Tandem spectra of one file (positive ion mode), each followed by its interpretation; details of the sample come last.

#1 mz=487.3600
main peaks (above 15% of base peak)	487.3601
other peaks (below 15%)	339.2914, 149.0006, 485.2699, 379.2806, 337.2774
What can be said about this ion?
Tentative composition C25H52NaO7+. This ion alone may not settle the call. It comes off at 8.0 min.

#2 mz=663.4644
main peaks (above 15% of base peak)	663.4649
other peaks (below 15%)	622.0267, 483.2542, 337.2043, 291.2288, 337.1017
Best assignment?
Tentative composition C33H68NaO11+. This ion alone may not settle the call. It comes off at 8.1 min.

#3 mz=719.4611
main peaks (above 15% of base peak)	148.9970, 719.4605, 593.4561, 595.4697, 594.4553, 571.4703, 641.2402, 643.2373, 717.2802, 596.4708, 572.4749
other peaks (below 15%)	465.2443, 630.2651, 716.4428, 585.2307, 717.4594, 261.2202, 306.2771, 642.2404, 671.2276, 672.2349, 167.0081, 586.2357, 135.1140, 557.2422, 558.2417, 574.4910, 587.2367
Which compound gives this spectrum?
Fragments: 595.4697 C37H64NaO4+, 148.9970 C2H7NaO4P+. Tentative composition C39H69NaO8P+. (p = 0.58). It comes off at 8.1 min.
Chance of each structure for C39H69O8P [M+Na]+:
  CCC=CCC=CCC=CCC=CCCC(=O)OC(COC(=O)CCCCCCCCCCCCCCCCC)COP(=O)(O)OCC: 0.10
  CCC=CCC=CCC=CCC=CCCCCCCC(=O)OC(COC(=O)CCCCCCCCCCCCC)COP(=O)(O)OCC: 0.06
  CCC=CCC=CCC=CCC=CCCCCCCCCC(=O)OC(COC(=O)CCCCCCCCCCC)COP(=O)(O)OCC: 0.06
  CCCC=CCC=CCCCCCCCC(=O)OCC(COP(=O)(O)OCC)OC(=O)CCCCCCCC=CCC=CCCCCC: 0.05
  CCC=CCC=CCC=CCC=CCCCCC(=O)OC(COC(=O)CCCCCCCCCCCCCCC)COP(=O)(O)OCC: 0.04
  other: 0.69

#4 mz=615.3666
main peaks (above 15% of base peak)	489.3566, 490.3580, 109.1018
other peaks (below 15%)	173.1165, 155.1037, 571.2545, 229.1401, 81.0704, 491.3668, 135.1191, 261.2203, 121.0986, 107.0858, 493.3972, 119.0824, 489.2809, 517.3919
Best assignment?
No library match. No confident formula. Small ions: 109.1018 C8H13+, 107.0858 C8H11+, 81.0704 C6H9+. It comes off at 8.4 min.

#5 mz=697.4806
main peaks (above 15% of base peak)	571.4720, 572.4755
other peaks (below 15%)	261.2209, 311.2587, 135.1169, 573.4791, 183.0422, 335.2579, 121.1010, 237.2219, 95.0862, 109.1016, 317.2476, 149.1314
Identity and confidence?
Assigned ions: 571.4720 C37H63O4+, 311.2587 C19H35O3+, 261.2209 C18H29O+, 135.1169 C10H15+. [M+H]+ of C39H69O8P; a weak lead is CCC=CCC=CCC=CCCCCCCCC(=O)OC(COC(=O)CCCCCCCC=CCCCCCC)COP(=O)(O)OCC or something close to it. Class: Glycerophospholipids. (p = 0.53). It comes off at 8.4 min.
Chance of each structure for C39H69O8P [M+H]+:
  CCC=CCC=CCC=CCCCCCCCC(=O)OC(COC(=O)CCCCCCCC=CCCCCCC)COP(=O)(O)OCC: 0.33
  CCC=CCC=CCC=CCCCCCCCC(=O)OCC(COP(=O)(O)OCC)OC(=O)CCCCCCCC=CCCCCCC (in silico): 0.05
  other: 0.62

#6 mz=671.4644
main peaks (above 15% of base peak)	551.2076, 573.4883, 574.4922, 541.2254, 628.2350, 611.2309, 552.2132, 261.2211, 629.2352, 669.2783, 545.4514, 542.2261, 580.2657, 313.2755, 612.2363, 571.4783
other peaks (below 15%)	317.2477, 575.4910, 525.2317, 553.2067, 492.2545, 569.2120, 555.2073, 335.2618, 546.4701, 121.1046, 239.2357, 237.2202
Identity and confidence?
Tentative composition C37H68O8P+. Some main peaks are unassigned, so the spectrum may be mixed. It comes off at 8.4 min.

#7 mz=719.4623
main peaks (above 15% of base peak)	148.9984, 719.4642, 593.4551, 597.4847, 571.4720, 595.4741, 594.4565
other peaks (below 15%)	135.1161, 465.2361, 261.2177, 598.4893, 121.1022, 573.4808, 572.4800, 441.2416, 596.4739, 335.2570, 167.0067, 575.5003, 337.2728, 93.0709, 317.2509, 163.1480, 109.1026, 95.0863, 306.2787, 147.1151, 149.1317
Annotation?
Tentative composition C39H69NaO8P+. (p = 0.68). It comes off at 8.8 min.
Chance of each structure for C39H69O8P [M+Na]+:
  CCC=CCC=CCC=CCCCCCCCC(=O)OC(COC(=O)CCCCCCCC=CCCCCCC)COP(=O)(O)OCC: 0.30
  other: 0.70

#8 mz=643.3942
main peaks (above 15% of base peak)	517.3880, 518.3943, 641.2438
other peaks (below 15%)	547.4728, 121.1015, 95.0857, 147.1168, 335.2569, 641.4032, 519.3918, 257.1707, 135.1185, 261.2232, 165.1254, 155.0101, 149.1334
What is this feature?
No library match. No confident formula. Small ions: 147.1168 C11H15+, 121.1015 C9H13+, 95.0857 C7H11+. It comes off at 8.9 min.

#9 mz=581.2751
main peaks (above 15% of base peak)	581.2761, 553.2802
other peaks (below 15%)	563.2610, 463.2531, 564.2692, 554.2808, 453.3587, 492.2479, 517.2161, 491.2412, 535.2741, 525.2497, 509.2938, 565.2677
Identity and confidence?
The ion is C34H37N4O5+. A better scan would help confirm this. It comes off at 9.0 min.

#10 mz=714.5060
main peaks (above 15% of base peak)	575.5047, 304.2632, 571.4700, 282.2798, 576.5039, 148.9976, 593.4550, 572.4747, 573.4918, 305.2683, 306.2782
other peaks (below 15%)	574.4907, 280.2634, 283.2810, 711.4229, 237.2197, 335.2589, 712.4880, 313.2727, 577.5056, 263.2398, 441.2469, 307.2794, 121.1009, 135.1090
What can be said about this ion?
Fragments: 593.4550 C32H66O7P+, 575.5047 C37H67O4+, 304.2632 C20H34NO+, 282.2798 C18H36NO+. Ion C39H73NO8P+, likely [M+H]+ of C39H72NO8P; structure open. Class: Glycerophospholipids. (p = 0.83). It comes off at 9.2 min.
Chance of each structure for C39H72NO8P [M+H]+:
  CCC=CCC=CCC=CCCCCCCCC(=O)NCCOP(=O)(O)OCC(O)COC(=O)CCCCCCCCCCCCCCC: 0.30
  other: 0.70

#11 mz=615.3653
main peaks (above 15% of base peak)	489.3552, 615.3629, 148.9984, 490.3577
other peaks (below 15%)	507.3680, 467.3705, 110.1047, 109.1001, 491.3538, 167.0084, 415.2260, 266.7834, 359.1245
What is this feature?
Fragments: 489.3552 C28H50NaO5+, 467.3705 C26H52NaO5+, 148.9984 C2H7NaO4P+. Ion C30H57NaO9P+, likely [M+Na]+ of C30H57O9P; structure open. (p = 0.80). It comes off at 9.3 min.
Chance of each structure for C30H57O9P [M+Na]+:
  CCCCCCCCCCCCCCCC(=O)OCC(COP(=O)(O)OCC)OC(=O)CCCCCCCC=O (in silico): 0.20
  other: 0.80

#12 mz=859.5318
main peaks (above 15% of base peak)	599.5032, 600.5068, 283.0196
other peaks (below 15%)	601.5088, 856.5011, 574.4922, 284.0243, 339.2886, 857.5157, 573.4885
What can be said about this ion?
A weak lead: PI 36:4, C45H79O13P, [M+H]+. (p = 0.58). It comes off at 9.3 min.

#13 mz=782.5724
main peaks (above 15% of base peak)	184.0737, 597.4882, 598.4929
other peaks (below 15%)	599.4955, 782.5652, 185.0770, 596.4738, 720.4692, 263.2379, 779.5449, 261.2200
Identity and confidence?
Peaks explained: 263.2379 C18H31O+, 184.0737 C5H15NO4P+. Tentative composition C44H81NO8P+. Class: Glycerophospholipids. (p = 0.78). It comes off at 9.4 min.

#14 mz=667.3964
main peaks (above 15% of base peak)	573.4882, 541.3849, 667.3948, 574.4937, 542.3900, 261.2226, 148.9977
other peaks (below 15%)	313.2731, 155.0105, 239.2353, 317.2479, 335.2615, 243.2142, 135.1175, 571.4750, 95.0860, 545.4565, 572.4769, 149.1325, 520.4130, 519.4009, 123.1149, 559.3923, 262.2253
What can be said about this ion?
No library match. No confident formula. Small ions: 149.1325 C11H17+, 135.1175 C10H15+, 95.0860 C7H11+. It comes off at 9.4 min.

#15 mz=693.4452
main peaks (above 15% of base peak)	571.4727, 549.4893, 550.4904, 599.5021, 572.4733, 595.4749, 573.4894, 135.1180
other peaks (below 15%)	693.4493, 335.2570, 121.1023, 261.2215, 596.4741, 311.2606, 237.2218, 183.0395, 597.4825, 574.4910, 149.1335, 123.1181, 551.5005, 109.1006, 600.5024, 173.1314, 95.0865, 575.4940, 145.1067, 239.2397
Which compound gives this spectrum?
Tentative composition C37H67NaO8P+. This ion alone may not settle the call. It comes off at 9.5 min.

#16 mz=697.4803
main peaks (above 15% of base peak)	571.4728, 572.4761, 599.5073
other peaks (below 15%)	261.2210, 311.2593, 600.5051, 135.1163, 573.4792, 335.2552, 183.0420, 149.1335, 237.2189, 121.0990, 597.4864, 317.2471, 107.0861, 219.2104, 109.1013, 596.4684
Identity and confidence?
[M+H]+ of C39H69O8P; a weak lead is CCC=CCC=CCC=CCCCCCCCC(=O)OC(COC(=O)CCCCCCCC=CCCCCCC)COP(=O)(O)OCC or something close to it. Class: Glycerophospholipids. (p = 0.53). It comes off at 9.5 min.
Chance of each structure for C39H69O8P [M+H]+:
  CCC=CCC=CCC=CCCCCCCCC(=O)OC(COC(=O)CCCCCCCC=CCCCCCC)COP(=O)(O)OCC: 0.21
  CCC=CCC=CCC=CCCCCCCCC(=O)OCC(COP(=O)(O)OCC)OC(=O)CCCCCCCC=CCCCCCC (in silico): 0.05
  other: 0.74

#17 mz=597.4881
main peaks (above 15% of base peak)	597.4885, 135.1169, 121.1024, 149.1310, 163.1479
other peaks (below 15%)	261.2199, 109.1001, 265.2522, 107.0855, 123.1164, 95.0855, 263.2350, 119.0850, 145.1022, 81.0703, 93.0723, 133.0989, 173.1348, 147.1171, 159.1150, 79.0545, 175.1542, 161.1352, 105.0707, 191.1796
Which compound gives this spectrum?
Ion C39H65O4+, likely [M+H-H2O]+ of C39H66O5; structure open. Class: Glycerolipids. (p = 0.86). It comes off at 9.5 min.

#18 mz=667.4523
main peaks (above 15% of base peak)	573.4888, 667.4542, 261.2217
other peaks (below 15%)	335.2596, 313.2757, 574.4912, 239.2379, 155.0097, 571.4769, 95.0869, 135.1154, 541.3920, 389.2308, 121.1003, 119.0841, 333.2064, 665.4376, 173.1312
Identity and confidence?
Tentative composition C39H64NaO7+. A better scan would help confirm this. It comes off at 9.6 min.

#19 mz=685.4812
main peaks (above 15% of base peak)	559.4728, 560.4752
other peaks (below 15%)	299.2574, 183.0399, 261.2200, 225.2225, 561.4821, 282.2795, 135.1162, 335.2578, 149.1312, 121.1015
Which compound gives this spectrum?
[M+H]+ of C38H69O8P; a weak lead is CCC=CCC=CCC=CCCCCCCCC(=O)OC(COC(=O)CCCCCCCCCCCCCC)COP(=O)(O)OCC or something close to it. Class: Glycerophospholipids. (p = 0.50). It comes off at 9.7 min.
Chance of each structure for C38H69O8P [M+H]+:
  CCC=CCC=CCC=CCCCCCCCC(=O)OC(COC(=O)CCCCCCCCCCCCCC)COP(=O)(O)OCC: 0.50
  other: 0.50

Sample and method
Source given for the study: food metagenome
Mass spectrometer: maXis
Sample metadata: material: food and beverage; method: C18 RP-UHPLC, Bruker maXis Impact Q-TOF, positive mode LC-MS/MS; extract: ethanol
Data set: Global Foodomics dataset 3500
Accession: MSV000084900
